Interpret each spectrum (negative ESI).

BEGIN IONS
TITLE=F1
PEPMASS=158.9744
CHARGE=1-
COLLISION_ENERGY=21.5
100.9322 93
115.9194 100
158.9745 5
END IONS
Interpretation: Reads as inorganic or metal-containing ion. (p = 0.80). Retention 569 s.

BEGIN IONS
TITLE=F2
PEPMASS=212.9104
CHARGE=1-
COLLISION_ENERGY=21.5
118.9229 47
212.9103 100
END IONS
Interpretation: Reads as inorganic or metal-containing ion. (p = 0.80). Retention 569 s.

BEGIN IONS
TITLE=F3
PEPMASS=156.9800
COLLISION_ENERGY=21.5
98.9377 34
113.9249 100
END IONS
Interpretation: Reads as inorganic or metal-containing ion. (p = 0.80). Retention 569 s.

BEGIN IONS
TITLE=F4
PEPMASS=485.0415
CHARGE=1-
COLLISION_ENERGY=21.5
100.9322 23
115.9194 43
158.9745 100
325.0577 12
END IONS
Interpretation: Reads as inorganic or metal-containing ion. (p = 0.80). Retention 570 s.

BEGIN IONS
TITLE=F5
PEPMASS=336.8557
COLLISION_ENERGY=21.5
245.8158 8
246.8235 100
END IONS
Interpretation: Reads as inorganic or metal-containing ion. (p = 0.65). Retention 570 s.

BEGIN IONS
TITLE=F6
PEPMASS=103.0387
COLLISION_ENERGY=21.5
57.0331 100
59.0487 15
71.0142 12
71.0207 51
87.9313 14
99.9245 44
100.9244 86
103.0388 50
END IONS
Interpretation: Neutral losses: CH2O2 to 57.0331. The spectrum may be mixed. Retention 570 s.

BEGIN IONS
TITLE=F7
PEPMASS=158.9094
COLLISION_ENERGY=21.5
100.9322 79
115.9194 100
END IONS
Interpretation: Reads as inorganic or metal-containing ion. (p = 0.80) The spectrum may be mixed. Retention 570 s.

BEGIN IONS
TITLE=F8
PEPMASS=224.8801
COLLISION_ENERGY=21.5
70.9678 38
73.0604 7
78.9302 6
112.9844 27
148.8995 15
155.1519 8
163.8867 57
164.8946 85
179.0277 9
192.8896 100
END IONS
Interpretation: Reads as inorganic or metal-containing ion. (p = 0.80). Retention 570 s.

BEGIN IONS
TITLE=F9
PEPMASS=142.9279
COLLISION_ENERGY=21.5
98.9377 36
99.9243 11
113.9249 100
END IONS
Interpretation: Reads as inorganic or metal-containing ion. (p = 0.80). Retention 571 s.

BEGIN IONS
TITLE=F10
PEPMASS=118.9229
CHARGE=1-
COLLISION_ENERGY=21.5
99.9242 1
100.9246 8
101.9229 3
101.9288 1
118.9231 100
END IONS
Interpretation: Reads as inorganic or metal-containing ion. (p = 0.80). Retention 571 s.

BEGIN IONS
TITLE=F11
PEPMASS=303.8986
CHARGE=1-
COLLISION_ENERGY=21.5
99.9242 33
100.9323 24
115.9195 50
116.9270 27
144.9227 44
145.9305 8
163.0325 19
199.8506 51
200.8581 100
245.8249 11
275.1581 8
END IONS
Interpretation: Reads as inorganic or metal-containing ion. (p = 0.80). Retention 571 s.

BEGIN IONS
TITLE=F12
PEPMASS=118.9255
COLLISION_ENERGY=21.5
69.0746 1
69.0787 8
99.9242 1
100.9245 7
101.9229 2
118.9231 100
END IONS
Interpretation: Reads as inorganic or metal-containing ion. A better scan would help confirm this. (p = 0.78). Retention 571 s.

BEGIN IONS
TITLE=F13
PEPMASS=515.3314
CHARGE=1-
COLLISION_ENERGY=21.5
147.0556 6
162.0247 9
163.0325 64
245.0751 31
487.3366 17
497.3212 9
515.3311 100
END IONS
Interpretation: Neutral losses: H2O to 497.3212, CO to 487.3366. Retention 571 s.

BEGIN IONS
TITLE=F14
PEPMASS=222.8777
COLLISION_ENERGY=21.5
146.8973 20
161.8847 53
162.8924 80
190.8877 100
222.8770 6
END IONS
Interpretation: Reads as inorganic or metal-containing ion. (p = 0.80). Retention 571 s.

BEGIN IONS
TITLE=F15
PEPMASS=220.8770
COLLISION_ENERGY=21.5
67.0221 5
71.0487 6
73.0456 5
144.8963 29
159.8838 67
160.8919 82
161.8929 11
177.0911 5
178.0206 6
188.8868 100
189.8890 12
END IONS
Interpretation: Reads as inorganic or metal-containing ion. (p = 0.80). Retention 571 s.

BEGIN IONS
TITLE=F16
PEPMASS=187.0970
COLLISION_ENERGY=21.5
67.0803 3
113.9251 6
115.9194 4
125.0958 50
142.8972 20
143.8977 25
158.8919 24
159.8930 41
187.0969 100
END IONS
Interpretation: Reads as inorganic or metal-containing ion. A better scan would help confirm this. (p = 0.78). Retention 571 s.

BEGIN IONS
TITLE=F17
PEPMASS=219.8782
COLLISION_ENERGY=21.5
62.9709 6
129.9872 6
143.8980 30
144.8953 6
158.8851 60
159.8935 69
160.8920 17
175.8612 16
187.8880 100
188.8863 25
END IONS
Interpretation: Reads as inorganic or metal-containing ion. (p = 0.80). Retention 572 s.

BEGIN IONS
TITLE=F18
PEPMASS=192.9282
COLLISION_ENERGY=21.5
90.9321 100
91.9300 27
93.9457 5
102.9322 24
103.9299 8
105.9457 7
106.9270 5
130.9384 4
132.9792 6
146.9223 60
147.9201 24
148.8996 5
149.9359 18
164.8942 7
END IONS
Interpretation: Reads as inorganic or metal-containing ion. (p = 0.80). Retention 572 s.

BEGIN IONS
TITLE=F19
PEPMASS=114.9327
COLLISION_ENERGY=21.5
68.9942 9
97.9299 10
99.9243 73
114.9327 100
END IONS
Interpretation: Reads as inorganic or metal-containing ion. A better scan would help confirm this. (p = 0.78). Retention 572 s.

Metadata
Source: Solanum lycopersicum
MS platform: Thermo Q Exactive Plus Orbitrap
Extract: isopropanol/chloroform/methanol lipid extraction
Treatment: control (no waterlogging)
Material: roots
Strain: Moneymaker
Method: C30 reversed phase, negative mode
Run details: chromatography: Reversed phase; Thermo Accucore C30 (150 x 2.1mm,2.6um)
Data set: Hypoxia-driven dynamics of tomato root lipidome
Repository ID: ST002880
